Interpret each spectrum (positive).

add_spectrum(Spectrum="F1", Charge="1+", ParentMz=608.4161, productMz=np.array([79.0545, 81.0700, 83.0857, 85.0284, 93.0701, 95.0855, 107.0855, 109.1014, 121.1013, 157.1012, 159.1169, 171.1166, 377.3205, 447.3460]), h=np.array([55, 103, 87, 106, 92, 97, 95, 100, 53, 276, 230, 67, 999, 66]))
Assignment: Fragments: 159.1169 C12H15+, 157.1012 C12H13+, 85.0284 C4H5O2+, 81.0700 C6H9+. Ion C34H58NO8+, likely [M+NH4]+ of C34H54O8; structure open. Much of the strong signal is not assigned to this ion. Retention 844 s.

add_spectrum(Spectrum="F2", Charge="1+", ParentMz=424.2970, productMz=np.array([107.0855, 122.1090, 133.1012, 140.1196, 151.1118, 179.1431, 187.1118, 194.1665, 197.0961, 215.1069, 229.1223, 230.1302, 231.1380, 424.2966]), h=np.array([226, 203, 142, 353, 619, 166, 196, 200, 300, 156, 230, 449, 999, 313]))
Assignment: Fragments with one fitting formula: 151.1118 C10H15O+, 133.1012 C10H13+, 107.0855 C8H11+. Ranked ion formulas (unconfirmed): C24H43NO3P+ (100% of fragment height). Retention 843 s.

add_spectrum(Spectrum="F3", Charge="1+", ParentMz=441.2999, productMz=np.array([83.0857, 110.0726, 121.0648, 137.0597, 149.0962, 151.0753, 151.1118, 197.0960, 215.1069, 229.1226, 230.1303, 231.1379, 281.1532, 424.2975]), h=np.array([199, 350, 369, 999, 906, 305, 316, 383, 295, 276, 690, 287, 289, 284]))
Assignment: Fragment formulas: 197.0960 C14H13O+, 149.0962 C10H13O+, 137.0597 C8H9O2+, 121.0648 C8H9O+. Ion C28H41O4+, likely [M+H]+ of C28H40O4; structure open. Estimated probability 0.78. Retention 843 s.
Candidates for C28H40O4 [M+H]+, with the chance of each: Steresterone B, CC(C)C(C)C=CC(C)C1CCC2(OO)C3=CC(=O)C4=CC(=O)CCC4(C)C3CCC12C, p=0.10; something else, p=0.90

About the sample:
Organism or sample type: Penicillium
Acquired on: Q Exactive
Run details: extract: methanol-water (1:1); time: 1 month; method: Scherzo column, positive ESI, Q Exactive; material: fungal Mycelia
Study: Tomato Endophyte Positive Mode
MassIVE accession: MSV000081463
